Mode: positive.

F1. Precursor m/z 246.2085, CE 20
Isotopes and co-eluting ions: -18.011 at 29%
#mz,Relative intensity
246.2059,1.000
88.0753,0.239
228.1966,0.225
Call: Likely formula C13H27NO3 ([M+H]+, ion C13H28NO3+). A better scan would help confirm this. Confidence 0.74. RT 11.7 min.
Fragment ions: m/z 88.0753 C4H10NO+ | m/z 228.1966 C13H26NO2+ (loss of H2O) | m/z 246.2059 C13H28NO3+ precursor
Ranked candidates: N-(1,3-dihydroxybutan-2-yl)nonanamide, CCCCCCCCC(=O)NC(CO)C(C)O as [M+H]+ 0.08 | Tridecanoic acid, 13-oxo-, O=CCCCCCCCCCCCC(=O)O as [M+NH4]+ 0.03 | other 0.89

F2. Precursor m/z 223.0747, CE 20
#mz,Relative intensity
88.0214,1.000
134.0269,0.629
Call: [M+H]+ of C7H14N2O4S, probably Cystathionine, NC(CCSCC(N)C(=O)O)C(=O)O. Likely class: Carboxylic acids and derivatives. A better scan would help confirm this. Confidence 0.84. RT 11.8 min.
Fragment ions: m/z 88.0214 C3H6NS+ | m/z 134.0269 C4H8NO2S+ (loss of C3H7NO2)
Ranked candidates for C7H14N2O4S [M+H]+: Cystathionine, NC(CCSCC(N)C(=O)O)C(=O)O 0.84 | other 0.16

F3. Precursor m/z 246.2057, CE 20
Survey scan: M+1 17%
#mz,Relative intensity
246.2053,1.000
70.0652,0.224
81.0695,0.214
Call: Likely formula C13H27NO3 ([M+H]+, ion C13H28NO3+). A better scan would help confirm this. Confidence 0.72. RT 11.8 min.
Fragment ions: m/z 70.0652 C4H8N+ | m/z 81.0695 C6H9+ | m/z 246.2053 C13H28NO3+ precursor

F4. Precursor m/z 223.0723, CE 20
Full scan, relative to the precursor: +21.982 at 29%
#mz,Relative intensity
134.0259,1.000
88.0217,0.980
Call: [M+H]+ of C7H14N2O4S, probably Cystathionine, NC(CCSCC(N)C(=O)O)C(=O)O. Likely class: Carboxylic acids and derivatives. A better scan would help confirm this. Confidence 0.76. RT 11.8 min.
Fragment ions: m/z 88.0217 C3H6NS+ | m/z 134.0259 C4H8NO2S+ (loss of C3H7NO2)
Ranked candidates for C7H14N2O4S [M+H]+: Cystathionine, NC(CCSCC(N)C(=O)O)C(=O)O 0.76 | other 0.24

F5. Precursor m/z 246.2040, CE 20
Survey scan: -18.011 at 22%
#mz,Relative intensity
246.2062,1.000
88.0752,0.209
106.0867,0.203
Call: Composition C13H28NO3+; not identified further. A better scan would help confirm this. Confidence 0.96. RT 12.0 min.
Fragment ions: m/z 88.0752 C4H10NO+ | m/z 106.0867 C4H12NO2+ | m/z 246.2062 C13H28NO3+ precursor

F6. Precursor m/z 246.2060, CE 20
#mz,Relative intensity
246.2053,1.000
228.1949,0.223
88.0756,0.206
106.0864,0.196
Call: Likely formula C13H27NO3 ([M+H]+, ion C13H28NO3+). Confidence 0.75. RT 12.1 min.
Fragment ions: m/z 88.0756 C4H10NO+ | m/z 106.0864 C4H12NO2+ | m/z 228.1949 C13H26NO2+ (loss of H2O) | m/z 246.2053 C13H28NO3+ precursor

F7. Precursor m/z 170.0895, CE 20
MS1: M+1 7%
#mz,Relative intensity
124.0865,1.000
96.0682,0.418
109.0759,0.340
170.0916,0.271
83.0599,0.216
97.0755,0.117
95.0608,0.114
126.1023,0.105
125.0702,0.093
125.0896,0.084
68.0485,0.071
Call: Tentatively 3-methylhistidine, Cn1cncc1CC(N)C(=O)O (C7H11N3O2, [M+H]+). Likely class: Carboxylic acids and derivatives. Confidence 0.59. RT 12.1 min.
Fragment ions: m/z 68.0485 C4H6N+ | m/z 83.0599 C4H7N2+ (loss of C3H5NO2) | m/z 95.0608 C5H7N2+ (loss of C2H5NO2) | m/z 97.0755 C5H9N2+ (loss of C2H3NO2) | m/z 109.0759 C6H9N2+ (loss of CH3NO2) | m/z 124.0865 C6H10N3+ (loss of CH2O2) | m/z 125.0702 C6H9N2O+ (loss of CH3NO) | m/z 126.1023 C6H12N3+ (loss of CO2) | m/z 170.0916 C7H12N3O2+ precursor
Ranked candidates for C7H11N3O2 [M+H]+: 3-methylhistidine, Cn1cncc1CC(N)C(=O)O 0.59 | 1-Methyl-L-histidine, Cn1cnc(CC(N)C(=O)O)c1 0.19 | other 0.22

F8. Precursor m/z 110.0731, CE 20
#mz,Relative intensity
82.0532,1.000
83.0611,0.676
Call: Tentative composition C5H8N3+. Confidence 0.69. RT 12.1 min.
Fragment ions: m/z 83.0611 C4H7N2+ (loss of HCN)

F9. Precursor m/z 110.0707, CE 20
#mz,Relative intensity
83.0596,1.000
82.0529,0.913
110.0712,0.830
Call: Likely formula C5H7N3 ([M+H]+, ion C5H8N3+). A better scan would help confirm this. Confidence 0.91. RT 12.2 min.
Fragment ions: m/z 83.0596 C4H7N2+ (loss of HCN) | m/z 110.0712 C5H8N3+ precursor

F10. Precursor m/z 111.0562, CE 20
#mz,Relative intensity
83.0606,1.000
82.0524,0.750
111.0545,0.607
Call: Tentatively Imidazole-4-acetaldehyde, O=CCc1c[nH]cn1 (C5H6N2O, [M+H]+). Likely class: Azoles. A better scan would help confirm this. Confidence 0.69. RT 12.2 min.
Fragment ions: m/z 83.0606 C4H7N2+ (loss of CO) | m/z 111.0545 C5H7N2O+ precursor
Ranked candidates for C5H6N2O [M+H]+: Imidazole-4-acetaldehyde, O=CCc1c[nH]cn1 0.69 | other 0.31

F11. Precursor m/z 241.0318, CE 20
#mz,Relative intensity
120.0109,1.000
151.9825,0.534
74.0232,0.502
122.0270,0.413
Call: [M+H]+ of C6H12N2O4S2, probably Cystine, NC(CSSCC(N)C(=O)O)C(=O)O. Likely class: Carboxylic acids and derivatives. A better scan would help confirm this. Confidence 0.85. RT 12.4 min.
Fragment ions: m/z 74.0232 C2H4NO2+ | m/z 120.0109 C3H6NO2S+ | m/z 122.0270 C3H8NO2S+ | m/z 151.9825 C3H6NO2S2+ (loss of C3H7NO2)
Ranked candidates for C6H12N2O4S2 [M+H]+: Cystine, NC(CSSCC(N)C(=O)O)C(=O)O 0.85 | other 0.15

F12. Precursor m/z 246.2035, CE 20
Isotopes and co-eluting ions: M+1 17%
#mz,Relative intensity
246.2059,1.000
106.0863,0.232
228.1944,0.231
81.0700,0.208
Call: Composition C13H28NO3+; not identified further. A better scan would help confirm this. Confidence 0.96. RT 12.4 min.
Fragment ions: m/z 81.0700 C6H9+ | m/z 106.0863 C4H12NO2+ | m/z 228.1944 C13H26NO2+ (loss of H2O) | m/z 246.2059 C13H28NO3+ precursor

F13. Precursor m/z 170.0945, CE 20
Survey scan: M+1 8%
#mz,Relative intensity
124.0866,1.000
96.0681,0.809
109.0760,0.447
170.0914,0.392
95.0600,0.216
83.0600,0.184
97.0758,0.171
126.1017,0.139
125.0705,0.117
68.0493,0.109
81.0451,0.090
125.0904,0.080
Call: Likely formula C7H11N3O2 ([M+H]+, ion C7H12N3O2+). Likely class: Carboxylic acids and derivatives. Confidence 0.90. RT 12.5 min.
Fragment ions: m/z 68.0493 C4H6N+ | m/z 81.0451 C4H5N2+ (loss of C3H7NO2) | m/z 83.0600 C4H7N2+ (loss of C3H5NO2) | m/z 95.0600 C5H7N2+ (loss of C2H5NO2) | m/z 97.0758 C5H9N2+ (loss of C2H3NO2) | m/z 109.0760 C6H9N2+ (loss of CH3NO2) | m/z 124.0866 C6H10N3+ (loss of CH2O2) | m/z 125.0705 C6H9N2O+ (loss of CH3NO) | m/z 126.1017 C6H12N3+ (loss of CO2) | m/z 170.0914 C7H12N3O2+ precursor
Ranked candidates for C7H11N3O2 [M+H]+: 1-Methyl-L-histidine, Cn1cnc(CC(N)C(=O)O)c1 0.29 | 3-methylhistidine, Cn1cncc1CC(N)C(=O)O 0.12 | other 0.59

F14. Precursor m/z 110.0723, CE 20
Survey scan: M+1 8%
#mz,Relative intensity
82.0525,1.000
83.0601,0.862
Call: Tentative composition C5H8N3+. Confidence 0.69. RT 12.5 min.
Fragment ions: m/z 83.0601 C4H7N2+ (loss of HCN)

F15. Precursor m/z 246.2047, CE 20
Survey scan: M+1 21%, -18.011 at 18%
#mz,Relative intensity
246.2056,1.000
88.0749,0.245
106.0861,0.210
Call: Composition C13H28NO3+; not identified further. A better scan would help confirm this. Confidence 0.96. RT 12.5 min.
Fragment ions: m/z 88.0749 C4H10NO+ | m/z 106.0861 C4H12NO2+ | m/z 246.2056 C13H28NO3+ precursor

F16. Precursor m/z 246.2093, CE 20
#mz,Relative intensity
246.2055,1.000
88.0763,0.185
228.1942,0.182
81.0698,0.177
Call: Likely formula C13H27NO3 ([M+H]+, ion C13H28NO3+). Confidence 0.88. RT 12.5 min.
Fragment ions: m/z 81.0698 C6H9+ | m/z 88.0763 C4H10NO+ | m/z 228.1942 C13H26NO2+ (loss of H2O) | m/z 246.2055 C13H28NO3+ precursor

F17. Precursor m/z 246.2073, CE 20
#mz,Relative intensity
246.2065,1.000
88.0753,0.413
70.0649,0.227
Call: Composition C13H28NO3+; not identified further. A better scan would help confirm this. Confidence 0.93. RT 12.6 min.
Fragment ions: m/z 70.0649 C4H8N+ | m/z 88.0753 C4H10NO+ | m/z 246.2065 C13H28NO3+ precursor
Ranked candidates for C13H27NO3 [M+H]+: N,N-bis(2-hydroxyethyl)nonanamide, CCCCCCCCC(=O)N(CCO)CCO 0.10 | other 0.90

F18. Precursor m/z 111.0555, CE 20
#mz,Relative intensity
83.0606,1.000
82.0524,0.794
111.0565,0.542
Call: [M+H]+ of C5H6N2O, probably Imidazole-4-acetaldehyde, O=CCc1c[nH]cn1. Likely class: Azoles. Confidence 0.81. RT 12.6 min.
Fragment ions: m/z 83.0606 C4H7N2+ (loss of CO) | m/z 111.0565 C5H7N2O+ precursor
Ranked candidates for C5H6N2O [M+H]+: Imidazole-4-acetaldehyde, O=CCc1c[nH]cn1 0.81 | other 0.19

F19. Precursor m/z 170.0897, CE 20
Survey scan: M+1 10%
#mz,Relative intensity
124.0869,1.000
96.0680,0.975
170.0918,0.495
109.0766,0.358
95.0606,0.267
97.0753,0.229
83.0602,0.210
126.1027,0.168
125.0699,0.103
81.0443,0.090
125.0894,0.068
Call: Tentatively 3-methylhistidine, Cn1cncc1CC(N)C(=O)O (C7H11N3O2, [M+H]+). Likely class: Carboxylic acids and derivatives. Confidence 0.59. RT 12.6 min.
Fragment ions: m/z 81.0443 C4H5N2+ (loss of C3H7NO2) | m/z 83.0602 C4H7N2+ (loss of C3H5NO2) | m/z 95.0606 C5H7N2+ (loss of C2H5NO2) | m/z 97.0753 C5H9N2+ (loss of C2H3NO2) | m/z 109.0766 C6H9N2+ (loss of CH3NO2) | m/z 124.0869 C6H10N3+ (loss of CH2O2) | m/z 125.0699 C6H9N2O+ (loss of CH3NO) | m/z 126.1027 C6H12N3+ (loss of CO2) | m/z 170.0918 C7H12N3O2+ precursor
Ranked candidates for C7H11N3O2 [M+H]+: 3-methylhistidine, Cn1cncc1CC(N)C(=O)O 0.59 | 1-Methyl-L-histidine, Cn1cnc(CC(N)C(=O)O)c1 0.19 | other 0.22

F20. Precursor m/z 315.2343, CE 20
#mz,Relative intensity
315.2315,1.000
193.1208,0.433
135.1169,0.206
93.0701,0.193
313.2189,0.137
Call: Tentatively Cannabidiol, C=C(C)C1CCC(C)=CC1c1c(O)cc(CCCCC)cc1O or a related isomer (C21H30O2, [M+H]+). Confidence 0.60. RT 12.7 min.
Fragment ions: m/z 93.0701 C7H9+ | m/z 135.1169 C10H15+ | m/z 193.1208 C12H17O2+ | m/z 315.2315 C21H31O2+ precursor
Ranked candidates for C21H30O2 [M+H]+: delta-8-tetrahydrocannabinol, CCCCCc1cc(O)c2c(c1)OC(C)(C)C1CC=C(C)CC21 0.17 | Cannabidiol, C=C(C)C1CCC(C)=CC1c1c(O)cc(CCCCC)cc1O 0.17 | Abnormal cannabidiol, C=C(C)C1CCC(C)=CC1c1c(O)cc(O)cc1CCCCC 0.05 | other 0.61

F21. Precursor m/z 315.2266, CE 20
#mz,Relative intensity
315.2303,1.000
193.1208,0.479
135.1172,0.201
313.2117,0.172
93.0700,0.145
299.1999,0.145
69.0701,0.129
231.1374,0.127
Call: Tentative composition C21H31O2+. Confidence 0.79. RT 12.9 min.
Fragment ions: m/z 69.0701 C5H9+ | m/z 93.0700 C7H9+ | m/z 135.1172 C10H15+ | m/z 193.1208 C12H17O2+ | m/z 231.1374 C15H19O2+ (loss of C6H12) | m/z 299.1999 C20H27O2+ (loss of CH4) | m/z 315.2303 C21H31O2+ precursor

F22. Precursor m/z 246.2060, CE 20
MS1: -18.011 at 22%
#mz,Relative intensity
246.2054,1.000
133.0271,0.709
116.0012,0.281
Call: Tentative composition C13H28NO3+. A better scan would help confirm this. RT 12.9 min.

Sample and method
Source: Homo sapiens
Mass spectrometer: Bruker Impact II QqTOF
Preparation in this study: Serum extracted with methanol and methyl tert-butyl ether, polar phase reconstituted in acetonitrile/water; HILIC (SeQuant ZIC-pHILIC) LC-MS/MS on Bruker Impact II QqTOF, data-dependent acquisition, positive mode.
Run details: method: HILIC; SeQuant ZIC-pHILIC Column; Bruker Impact II QqTOF; clinical group: decompensated NAFLD-related cirrhosis; material: serum; chromatography: HILIC; SeQuant ZIC-pHILIC Column
Dataset: Cirrhosis-related metabolomics study
